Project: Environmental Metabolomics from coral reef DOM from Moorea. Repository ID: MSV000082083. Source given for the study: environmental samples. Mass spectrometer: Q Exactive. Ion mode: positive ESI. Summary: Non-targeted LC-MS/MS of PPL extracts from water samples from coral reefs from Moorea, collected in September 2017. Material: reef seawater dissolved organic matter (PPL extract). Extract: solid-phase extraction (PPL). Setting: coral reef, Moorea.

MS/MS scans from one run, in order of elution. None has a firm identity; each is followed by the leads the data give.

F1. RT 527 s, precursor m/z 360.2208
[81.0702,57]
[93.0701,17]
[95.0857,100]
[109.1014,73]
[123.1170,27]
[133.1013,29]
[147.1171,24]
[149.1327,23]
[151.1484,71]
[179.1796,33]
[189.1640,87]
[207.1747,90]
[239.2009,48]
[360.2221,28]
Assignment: By mass alone: 151.1484 C11H19+, 149.1327 C11H17+, 147.1171 C11H15+, 133.1013 C10H13+, 123.1170 C9H15+, 109.1014 C8H13+, 95.0857 C7H11+, 93.0701 C7H9+, 81.0702 C6H9+. Formula: undetermined. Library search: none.

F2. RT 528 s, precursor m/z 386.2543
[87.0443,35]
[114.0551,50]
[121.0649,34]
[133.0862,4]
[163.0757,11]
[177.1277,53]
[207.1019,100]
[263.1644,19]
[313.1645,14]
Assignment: By mass alone: 121.0649 C8H9O+, 114.0551 C5H8NO2+, 87.0443 C4H7O2+. Formula: undetermined. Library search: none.

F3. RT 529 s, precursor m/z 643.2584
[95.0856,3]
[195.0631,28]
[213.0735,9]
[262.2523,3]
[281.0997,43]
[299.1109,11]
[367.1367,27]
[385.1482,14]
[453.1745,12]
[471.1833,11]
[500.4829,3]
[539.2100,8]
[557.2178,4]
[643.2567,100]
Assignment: By mass alone: 95.0856 C7H11+. Formula: undetermined. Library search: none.

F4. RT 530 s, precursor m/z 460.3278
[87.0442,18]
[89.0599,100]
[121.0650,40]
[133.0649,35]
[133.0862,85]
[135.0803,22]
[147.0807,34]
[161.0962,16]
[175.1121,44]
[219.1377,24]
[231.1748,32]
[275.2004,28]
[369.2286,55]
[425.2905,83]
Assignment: By mass alone: 135.0803 C9H11O+, 133.0862 C6H13O3+, 121.0650 C8H9O+, 89.0599 C4H9O2+, 87.0442 C4H7O2+. Commonly read as 133.0862 (polyethylene glycol unit), 89.0599 (polyethylene glycol unit), though other structures fit. Formula: undetermined. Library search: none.

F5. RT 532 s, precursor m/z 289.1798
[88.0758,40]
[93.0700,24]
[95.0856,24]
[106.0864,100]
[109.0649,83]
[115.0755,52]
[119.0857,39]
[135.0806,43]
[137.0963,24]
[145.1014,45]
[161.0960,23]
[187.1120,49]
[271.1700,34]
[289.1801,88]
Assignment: By mass alone: 161.0960 C11H13O+, 145.1014 C11H13+, 137.0963 C9H13O+, 135.0806 C9H11O+, 119.0857 C9H11+, 115.0755 C6H11O2+, 109.0649 C7H9O+, 95.0856 C7H11+, 93.0700 C7H9+, 88.0758 C4H10NO+. Formula: undetermined. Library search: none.

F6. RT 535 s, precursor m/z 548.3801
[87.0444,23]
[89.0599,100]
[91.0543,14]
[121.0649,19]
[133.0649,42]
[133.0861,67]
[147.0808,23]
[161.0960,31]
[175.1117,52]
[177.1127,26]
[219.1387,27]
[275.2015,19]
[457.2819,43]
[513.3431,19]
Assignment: By mass alone: 161.0960 C11H13O+, 133.0861 C6H13O3+, 121.0649 C8H9O+, 91.0543 C7H7+, 89.0599 C4H9O2+, 87.0444 C4H7O2+. Commonly read as 133.0861 (polyethylene glycol unit), 89.0599 (polyethylene glycol unit), though other structures fit. Formula: undetermined. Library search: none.

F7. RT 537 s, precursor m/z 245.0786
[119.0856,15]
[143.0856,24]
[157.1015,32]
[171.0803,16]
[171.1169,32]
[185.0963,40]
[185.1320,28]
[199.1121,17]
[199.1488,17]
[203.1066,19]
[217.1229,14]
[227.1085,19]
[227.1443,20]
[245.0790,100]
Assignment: By mass alone: 143.0856 C11H11+, 119.0856 C9H11+. Formula: undetermined. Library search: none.

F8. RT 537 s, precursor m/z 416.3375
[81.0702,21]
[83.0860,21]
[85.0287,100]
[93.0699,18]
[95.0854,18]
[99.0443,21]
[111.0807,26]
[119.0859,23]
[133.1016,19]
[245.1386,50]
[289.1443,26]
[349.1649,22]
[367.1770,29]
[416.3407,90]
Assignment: By mass alone: 133.1016 C10H13+, 119.0859 C9H11+, 111.0807 C7H11O+, 99.0443 C5H7O2+, 95.0854 C7H11+, 93.0699 C7H9+, 85.0287 C4H5O2+, 83.0860 C6H11+, 81.0702 C6H9+. Formula: undetermined. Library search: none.
